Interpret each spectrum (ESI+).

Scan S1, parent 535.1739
Peak: 163.040 / 14 C9H7O3+
Peak: 177.055 / 100 C10H9O3+
Peak: 178.058 / 18
Peak: 179.071 / 13 C10H11O3+
Peak: 181.046 / 4
Peak: 195.066 / 4
Peak: 321.098 / 5 C16H17O7+
Peak: 339.109 / 15 C16H19O8+
Peak: 340.109 / 3
Peak: 341.104 / 3
Best ion formula, uncertain: C26H31O12+. This scan alone may not settle the call. RT = 6.7 min

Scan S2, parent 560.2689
Peak: 123.115 / 16 C9H15+
Peak: 149.062 / 19
Peak: 169.123 / 56 C10H17O2+
Peak: 177.056 / 96 C10H9O3+
Peak: 187.135 / 18
Peak: 195.063 / 30 C10H11O4+
Peak: 327.158 / 15
Peak: 345.167 / 100
Peak: 346.170 / 19
Peak: 363.179 / 23 C20H27O6+
Best ion formula, uncertain: C26H42NO12+. RT = 8.4 min

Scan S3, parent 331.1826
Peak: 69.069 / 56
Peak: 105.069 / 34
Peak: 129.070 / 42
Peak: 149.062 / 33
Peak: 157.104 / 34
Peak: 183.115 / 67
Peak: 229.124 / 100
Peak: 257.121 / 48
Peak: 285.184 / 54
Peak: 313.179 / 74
Probably not a sample metabolite as such: calcium adduct ion, CaC18H29NO2+. RT = 9.0 min

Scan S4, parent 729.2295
Peak: 177.056 / 100 C10H9O3+
Peak: 178.059 / 18
Peak: 179.070 / 16 C10H11O3+
Peak: 238.161 / 6
Peak: 273.096 / 6 C12H17O7+
Peak: 291.140 / 6
Peak: 339.105 / 17
Peak: 465.695 / 6
Best ion formula, uncertain: C32H41O19+. RT = 9.7 min

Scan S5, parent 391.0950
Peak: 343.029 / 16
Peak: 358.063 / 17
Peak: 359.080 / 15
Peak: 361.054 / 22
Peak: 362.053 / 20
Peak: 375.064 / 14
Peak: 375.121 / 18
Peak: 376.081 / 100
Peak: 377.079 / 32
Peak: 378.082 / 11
Likely metal adduct ion. RT = 10.1 min

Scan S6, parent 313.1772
Peak: 143.084 / 7 C11H11+
Peak: 155.048 / 13 C11H7O+
Peak: 155.083 / 8
Peak: 157.101 / 7 C12H13+
Peak: 169.066 / 8 C12H9O+
Peak: 170.072 / 9
Peak: 183.116 / 11 C14H15+
Peak: 257.116 / 39 C16H17O3+ (loss of C4H8)
Peak: 271.138 / 7
Peak: 313.180 / 100 C20H25O3+ precursor
Best ion formula, uncertain: C20H25O3+. RT = 10.4 min

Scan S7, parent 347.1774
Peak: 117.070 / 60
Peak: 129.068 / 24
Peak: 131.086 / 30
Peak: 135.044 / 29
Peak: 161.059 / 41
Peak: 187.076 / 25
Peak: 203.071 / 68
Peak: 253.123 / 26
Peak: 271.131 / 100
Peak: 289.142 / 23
Probably not a sample metabolite as such: calcium adduct ion, CaC18H29NO3+. RT = 10.9 min

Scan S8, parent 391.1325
Peak: 181.085 / 8 C10H13O3+
Peak: 182.017 / 8
Peak: 193.090 / 6
Peak: 195.122 / 7
Peak: 197.044 / 100 C9H9O5+
Peak: 198.044 / 7
Peak: 221.080 / 54 C12H13O4+
Peak: 222.092 / 11
Peak: 223.055 / 5
Peak: 223.087 / 8
Best ion formula, uncertain: C20H23O8+. RT = 12.5 min

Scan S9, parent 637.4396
Peak: 143.085 / 56 C11H11+
Peak: 157.099 / 18
Peak: 173.131 / 22 C13H17+
Peak: 189.091 / 31 C12H13O2+
Peak: 199.149 / 19 C15H19+
Peak: 245.154 / 32 C16H21O2+
Peak: 255.208 / 75 C19H27+
Peak: 283.203 / 40 C20H27O+
Peak: 301.217 / 100 C20H29O2+
Peak: 302.213 / 24
Best ion formula, uncertain: C40H61O6+. This scan alone may not settle the call. RT = 13.0 min

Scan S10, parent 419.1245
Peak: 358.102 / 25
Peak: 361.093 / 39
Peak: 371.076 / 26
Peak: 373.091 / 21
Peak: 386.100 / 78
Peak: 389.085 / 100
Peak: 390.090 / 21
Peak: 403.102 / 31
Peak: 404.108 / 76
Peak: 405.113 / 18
Probably not a sample metabolite as such: iron adduct ion, FeC16H29NO8+. RT = 13.8 min

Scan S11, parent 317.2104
Peak: 69.069 / 46 C5H9+
Peak: 105.069 / 19 C8H9+
Peak: 117.069 / 23 C9H9+
Peak: 129.070 / 15 C10H9+
Peak: 131.051 / 14 C9H7O+
Peak: 133.065 / 13 C9H9O+
Peak: 135.042 / 14 C8H7O2+
Peak: 149.059 / 14 C9H9O2+
Peak: 205.084 / 16 C12H13O3+
Peak: 315.196 / 100
Best ion formula, uncertain: C20H29O3+. RT = 14.7 min

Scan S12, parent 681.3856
Peak: 285.186 / 25 C19H25O2+
Peak: 287.202 / 25 C19H27O2+
Peak: 297.182 / 44 C20H25O2+
Peak: 313.180 / 51 C20H25O3+
Peak: 315.193 / 100 C20H27O3+
Peak: 316.201 / 23
Peak: 331.189 / 75 C20H27O4+
Peak: 645.376 / 41
Peak: 646.371 / 21
Peak: 663.385 / 43
Best ion formula, uncertain: C36H57O12+. This scan alone may not settle the call. RT = 15.4 min

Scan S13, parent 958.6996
Peak: 425.343 / 3
Peak: 453.333 / 13 C30H45O3+
Peak: 471.346 / 100 C30H47O4+
Peak: 472.349 / 30
Peak: 473.352 / 10
Peak: 488.374 / 23 C30H50NO4+
Peak: 489.375 / 10
Peak: 941.675 / 17
Peak: 942.691 / 13
Peak: 943.687 / 6
Best ion formula, uncertain: C60H96NO8+. This ion alone may not settle the call. RT = 19.6 min

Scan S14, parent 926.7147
Peak: 249.180 / 5
Peak: 409.340 / 6
Peak: 437.335 / 12
Peak: 438.341 / 5
Peak: 455.347 / 100 C30H47O3+
Peak: 456.355 / 21
Peak: 457.356 / 6
Peak: 472.380 / 39 C30H50NO3+
Peak: 473.381 / 17
Peak: 910.681 / 4 C59H92NO6+ (loss of CH4)
Best ion formula, uncertain: C60H96NO6+. This ion alone may not settle the call. RT = 20.9 min

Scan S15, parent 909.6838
Peak: 203.177 / 8
Peak: 205.157 / 12 C14H21O+
Peak: 409.341 / 87 C29H45O+
Peak: 410.347 / 23
Peak: 411.351 / 5
Peak: 437.338 / 37 C30H45O2+
Peak: 438.344 / 17
Peak: 455.351 / 100 C30H47O3+
Peak: 456.357 / 37
Peak: 457.352 / 6 C26H49O6+
Composition C60H93O6+; not identified further. This scan alone may not settle the call. RT = 20.9 min

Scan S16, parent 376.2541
Peak: 208.147 / 5
Peak: 292.209 / 6
Peak: 302.184 / 11 C17H24N3O2+ (loss of C4H10O)
Peak: 302.238 / 18
Peak: 303.198 / 8 C19H27O3+ (loss of C2H7N3)
Peak: 343.224 / 7
Peak: 376.257 / 100 C21H34N3O3+ precursor
Ion C21H34N3O3+, likely [M+H]+ of C21H33N3O3; structure open. This scan alone may not settle the call. RT = 27.1 min.
Ranked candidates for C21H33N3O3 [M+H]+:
CC(C)(C)C(=O)Nc1cc(NC(=O)C(C)(C)C)cc(NC(=O)C(C)(C)C)c1 (0.41)
N-[3,5-bis(2-methylbutanoylamino)phenyl]-2-methylbutanamide, CCC(C)C(=O)Nc1cc(NC(=O)C(C)CC)cc(NC(=O)C(C)CC)c1 (0.03)
none of these (0.56)

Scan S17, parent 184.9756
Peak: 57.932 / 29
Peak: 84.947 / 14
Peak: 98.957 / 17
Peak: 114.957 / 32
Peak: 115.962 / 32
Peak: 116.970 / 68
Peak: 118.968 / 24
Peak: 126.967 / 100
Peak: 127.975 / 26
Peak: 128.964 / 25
Likely inorganic or metal-containing ion. RT = 27.3 min

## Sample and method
Species: Eremophila tietkensii
Mass spectrometer: micrOTOF-Q II
Phylogenetic clade: h11
Material: leaf extract
Setting: eremean
Study: Plant tribe Myoporeae: 291 species and subspecies
